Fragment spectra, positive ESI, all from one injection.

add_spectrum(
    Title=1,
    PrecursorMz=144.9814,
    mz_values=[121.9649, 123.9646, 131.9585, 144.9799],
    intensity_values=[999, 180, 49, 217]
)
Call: Reads as inorganic or metal-containing ion. Observed at 596 s.

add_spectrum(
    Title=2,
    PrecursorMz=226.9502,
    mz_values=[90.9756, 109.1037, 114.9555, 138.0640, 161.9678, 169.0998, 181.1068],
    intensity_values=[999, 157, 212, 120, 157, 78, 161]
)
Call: Likely salt cluster ion: C3H3O6Na4+. A better scan would help confirm this. Observed at 596 s.

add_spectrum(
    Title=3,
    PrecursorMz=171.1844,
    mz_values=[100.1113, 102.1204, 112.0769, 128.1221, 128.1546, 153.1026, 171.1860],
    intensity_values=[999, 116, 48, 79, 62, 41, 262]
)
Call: Ion C10H23N2+, likely [M+H]+ of C10H22N2; structure open. A better scan would help confirm this. Observed at 600 s.
Peaks: 100.1113 C6H14N+ loss of C4H9N; 171.1860 C10H23N2+ (precursor)

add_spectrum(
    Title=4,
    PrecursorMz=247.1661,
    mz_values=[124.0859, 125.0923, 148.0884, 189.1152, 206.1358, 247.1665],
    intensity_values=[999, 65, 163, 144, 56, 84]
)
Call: Best ion formula, uncertain: C12H19N6+. A better scan would help confirm this. Observed at 601 s.
Peaks: 124.0859 C6H10N3+; 247.1665 C12H19N6+ (precursor)

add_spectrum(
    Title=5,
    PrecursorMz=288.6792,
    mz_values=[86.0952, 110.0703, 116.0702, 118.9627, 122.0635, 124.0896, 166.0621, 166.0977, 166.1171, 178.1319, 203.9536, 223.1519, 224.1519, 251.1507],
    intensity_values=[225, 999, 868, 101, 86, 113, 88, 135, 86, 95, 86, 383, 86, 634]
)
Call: Fragments with one fitting formula: 86.0952 C5H12N+. Observed at 601 s.

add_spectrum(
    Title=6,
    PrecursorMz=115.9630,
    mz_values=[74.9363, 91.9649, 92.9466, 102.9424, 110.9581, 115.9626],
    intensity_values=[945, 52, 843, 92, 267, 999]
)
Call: Reads as inorganic or metal-containing ion. A better scan would help confirm this. Observed at 602 s.

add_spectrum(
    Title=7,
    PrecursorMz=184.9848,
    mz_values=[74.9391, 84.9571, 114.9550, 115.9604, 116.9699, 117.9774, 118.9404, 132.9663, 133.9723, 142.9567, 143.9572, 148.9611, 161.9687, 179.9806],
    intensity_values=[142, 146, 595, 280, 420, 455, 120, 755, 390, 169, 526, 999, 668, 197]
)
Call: Reads as inorganic or metal-containing ion. Observed at 603 s.

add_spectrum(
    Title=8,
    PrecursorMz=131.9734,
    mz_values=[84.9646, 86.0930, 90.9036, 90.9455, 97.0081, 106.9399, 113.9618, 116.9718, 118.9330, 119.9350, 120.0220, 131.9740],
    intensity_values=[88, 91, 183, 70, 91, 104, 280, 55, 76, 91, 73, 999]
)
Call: Reads as inorganic or metal-containing ion. A better scan would help confirm this. Observed at 605 s.

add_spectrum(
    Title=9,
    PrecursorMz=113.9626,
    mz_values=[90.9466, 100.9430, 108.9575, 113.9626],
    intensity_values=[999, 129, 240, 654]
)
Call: Reads as inorganic or metal-containing ion. Observed at 607 s.

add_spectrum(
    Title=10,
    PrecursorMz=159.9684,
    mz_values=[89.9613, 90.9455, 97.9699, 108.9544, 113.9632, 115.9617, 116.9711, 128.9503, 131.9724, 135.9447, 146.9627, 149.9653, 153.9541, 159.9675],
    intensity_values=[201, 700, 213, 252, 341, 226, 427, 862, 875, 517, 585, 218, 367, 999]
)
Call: Reads as inorganic or metal-containing ion. A better scan would help confirm this. Observed at 608 s.

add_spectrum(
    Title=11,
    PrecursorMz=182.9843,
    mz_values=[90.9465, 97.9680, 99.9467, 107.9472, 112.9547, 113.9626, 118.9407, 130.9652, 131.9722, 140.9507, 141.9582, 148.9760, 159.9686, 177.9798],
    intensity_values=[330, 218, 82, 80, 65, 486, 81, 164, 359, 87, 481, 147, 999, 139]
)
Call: Reads as inorganic or metal-containing ion. Observed at 608 s.

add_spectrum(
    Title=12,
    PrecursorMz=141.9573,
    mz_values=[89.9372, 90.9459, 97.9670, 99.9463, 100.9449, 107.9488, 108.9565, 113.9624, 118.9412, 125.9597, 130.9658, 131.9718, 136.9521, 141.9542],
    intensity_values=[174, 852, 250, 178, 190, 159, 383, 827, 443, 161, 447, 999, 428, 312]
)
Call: Reads as inorganic or metal-containing ion. Observed at 609 s.

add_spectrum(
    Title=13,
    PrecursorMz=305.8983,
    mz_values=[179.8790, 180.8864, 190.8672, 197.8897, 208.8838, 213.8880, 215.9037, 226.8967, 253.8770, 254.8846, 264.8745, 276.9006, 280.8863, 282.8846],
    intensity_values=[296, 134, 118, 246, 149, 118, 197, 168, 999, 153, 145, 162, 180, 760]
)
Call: Reads as inorganic or metal-containing ion. Observed at 613 s.

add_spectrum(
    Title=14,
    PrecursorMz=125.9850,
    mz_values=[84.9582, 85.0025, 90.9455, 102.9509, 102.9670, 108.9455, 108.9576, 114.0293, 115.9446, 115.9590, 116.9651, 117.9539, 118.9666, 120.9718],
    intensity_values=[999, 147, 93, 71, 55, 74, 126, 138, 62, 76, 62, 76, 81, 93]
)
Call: Reads as inorganic or metal-containing ion. A better scan would help confirm this. Observed at 615 s.

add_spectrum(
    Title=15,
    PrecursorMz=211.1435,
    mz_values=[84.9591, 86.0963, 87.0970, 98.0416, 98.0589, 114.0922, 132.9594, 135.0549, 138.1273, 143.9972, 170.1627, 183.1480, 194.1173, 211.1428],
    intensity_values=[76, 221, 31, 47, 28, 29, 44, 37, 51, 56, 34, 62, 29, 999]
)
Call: Tentatively Cyclo(proline-leucine), CC(C)CC1NC(=O)C2CCCN2C1=O or a related isomer (C11H18N2O2, [M+H]+). Observed at 618 s.

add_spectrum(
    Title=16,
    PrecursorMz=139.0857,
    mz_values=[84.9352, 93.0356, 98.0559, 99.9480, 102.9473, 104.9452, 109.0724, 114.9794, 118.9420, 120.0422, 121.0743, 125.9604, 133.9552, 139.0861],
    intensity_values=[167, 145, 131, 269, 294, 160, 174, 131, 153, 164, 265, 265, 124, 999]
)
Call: Best ion formula, uncertain: C7H11N2O+. A better scan would help confirm this. Some main peaks are unassigned, so the spectrum may be mixed. Observed at 621 s.

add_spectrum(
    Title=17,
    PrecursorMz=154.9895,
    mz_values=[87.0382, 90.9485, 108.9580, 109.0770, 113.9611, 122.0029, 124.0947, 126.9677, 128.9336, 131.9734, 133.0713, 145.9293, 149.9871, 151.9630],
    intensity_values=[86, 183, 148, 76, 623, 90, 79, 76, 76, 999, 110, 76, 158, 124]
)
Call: Reads as inorganic or metal-containing ion. Observed at 622 s.

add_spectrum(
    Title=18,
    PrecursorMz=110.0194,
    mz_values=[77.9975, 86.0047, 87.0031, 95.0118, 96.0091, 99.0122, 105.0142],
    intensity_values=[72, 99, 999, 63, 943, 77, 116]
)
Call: Likely magnesium adduct ion: MgC2H4N3O+. A better scan would help confirm this. Observed at 625 s.

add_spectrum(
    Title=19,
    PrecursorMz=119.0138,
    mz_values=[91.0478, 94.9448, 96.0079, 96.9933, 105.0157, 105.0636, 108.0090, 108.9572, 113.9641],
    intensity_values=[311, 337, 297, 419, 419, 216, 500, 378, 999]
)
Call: Reads as inorganic or metal-containing ion. A better scan would help confirm this. Observed at 626 s.

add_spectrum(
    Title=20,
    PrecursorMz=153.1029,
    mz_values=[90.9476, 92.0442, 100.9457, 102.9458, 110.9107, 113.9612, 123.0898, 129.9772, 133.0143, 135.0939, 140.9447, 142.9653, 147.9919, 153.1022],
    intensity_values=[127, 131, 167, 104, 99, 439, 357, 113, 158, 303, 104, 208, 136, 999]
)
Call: Ion formula C8H13N2O+; adduct and structure open. A better scan would help confirm this. Observed at 627 s.

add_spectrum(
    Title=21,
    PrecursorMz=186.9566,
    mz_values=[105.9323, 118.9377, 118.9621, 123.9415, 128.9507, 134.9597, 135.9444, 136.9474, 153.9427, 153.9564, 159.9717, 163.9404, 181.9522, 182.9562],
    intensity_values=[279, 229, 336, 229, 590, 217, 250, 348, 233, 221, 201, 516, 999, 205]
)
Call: Reads as inorganic or metal-containing ion. A better scan would help confirm this. Observed at 635 s.

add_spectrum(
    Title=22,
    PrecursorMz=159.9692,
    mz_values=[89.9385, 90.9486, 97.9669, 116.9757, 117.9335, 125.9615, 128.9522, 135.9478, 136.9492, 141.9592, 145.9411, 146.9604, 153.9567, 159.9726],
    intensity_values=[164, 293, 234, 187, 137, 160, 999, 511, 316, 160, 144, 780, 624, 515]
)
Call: Reads as inorganic or metal-containing ion. Observed at 636 s.

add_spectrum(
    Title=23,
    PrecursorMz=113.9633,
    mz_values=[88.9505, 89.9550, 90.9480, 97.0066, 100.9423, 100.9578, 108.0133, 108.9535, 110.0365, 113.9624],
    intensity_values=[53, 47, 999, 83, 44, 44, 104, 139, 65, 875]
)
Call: Reads as inorganic or metal-containing ion. Observed at 640 s.

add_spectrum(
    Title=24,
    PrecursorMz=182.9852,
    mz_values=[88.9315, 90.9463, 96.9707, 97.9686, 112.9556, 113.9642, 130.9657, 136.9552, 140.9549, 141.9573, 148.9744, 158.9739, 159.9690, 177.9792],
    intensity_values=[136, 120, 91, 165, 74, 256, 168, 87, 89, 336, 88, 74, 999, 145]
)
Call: Reads as inorganic or metal-containing ion. Observed at 643 s.

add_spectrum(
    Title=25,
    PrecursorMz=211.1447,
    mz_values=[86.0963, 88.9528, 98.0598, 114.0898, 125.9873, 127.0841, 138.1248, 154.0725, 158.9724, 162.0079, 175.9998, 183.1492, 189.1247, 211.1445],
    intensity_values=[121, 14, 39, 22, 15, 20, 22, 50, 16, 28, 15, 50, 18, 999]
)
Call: Tentatively Cyclo(proline-leucine), CC(C)CC1NC(=O)C2CCCN2C1=O or a related isomer (C11H18N2O2, [M+H]+). Likely class: Carboxylic acids and derivatives. Observed at 650 s.
Chance of each structure for C11H18N2O2 [M+H]+: Cyclo(proline-leucine), CC(C)CC1NC(=O)C2CCCN2C1=O, p=58%; CCCCC1NC(=O)C2CCCN2C1=O, p=4%; other, p=38%
Peaks: 86.0963 C5H12N+; 98.0598 C5H8NO+; 114.0898 C6H12NO+ loss of C5H7NO; 154.0725 C7H10N2O2+•; 183.1492 C10H19N2O+ loss of CO; 211.1445 C11H19N2O2+ (precursor)

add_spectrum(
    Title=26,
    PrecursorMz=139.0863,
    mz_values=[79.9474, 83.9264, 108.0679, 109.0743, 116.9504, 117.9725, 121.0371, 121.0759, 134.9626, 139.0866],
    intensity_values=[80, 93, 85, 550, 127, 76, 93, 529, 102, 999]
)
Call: Ion C7H11N2O+, likely [M+H]+ of C7H10N2O; structure open. Observed at 653 s.

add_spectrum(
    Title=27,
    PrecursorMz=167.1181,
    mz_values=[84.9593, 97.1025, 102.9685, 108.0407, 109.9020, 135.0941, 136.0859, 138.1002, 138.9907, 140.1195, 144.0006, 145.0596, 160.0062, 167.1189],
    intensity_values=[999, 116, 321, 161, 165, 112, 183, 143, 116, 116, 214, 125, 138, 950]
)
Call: No confident match or formula. Observed at 665 s.

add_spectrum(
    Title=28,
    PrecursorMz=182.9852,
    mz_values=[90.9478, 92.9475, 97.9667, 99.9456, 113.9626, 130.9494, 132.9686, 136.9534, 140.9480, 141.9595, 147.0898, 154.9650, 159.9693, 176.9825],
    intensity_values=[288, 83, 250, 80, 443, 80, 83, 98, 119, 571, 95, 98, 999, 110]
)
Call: Reads as inorganic or metal-containing ion. A better scan would help confirm this. Observed at 670 s.

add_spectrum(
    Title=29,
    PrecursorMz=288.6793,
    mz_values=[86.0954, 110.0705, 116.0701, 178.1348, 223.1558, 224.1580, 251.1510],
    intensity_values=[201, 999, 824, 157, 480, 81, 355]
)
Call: Fragments with one fitting formula: 86.0954 C5H12N+. Observed at 672 s.

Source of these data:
Source: Escherichia coli
Instrument: maXis 4G
Study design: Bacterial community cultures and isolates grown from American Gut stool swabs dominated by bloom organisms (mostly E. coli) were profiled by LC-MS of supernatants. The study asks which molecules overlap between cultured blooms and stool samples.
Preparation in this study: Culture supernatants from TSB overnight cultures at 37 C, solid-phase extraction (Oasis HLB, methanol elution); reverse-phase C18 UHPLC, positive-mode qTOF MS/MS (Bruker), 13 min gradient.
Extract: solid-phase extraction, methanol eluate
Medium: tryptic soy broth
Material: culture supernatant
Project: AMG Bloom Attack
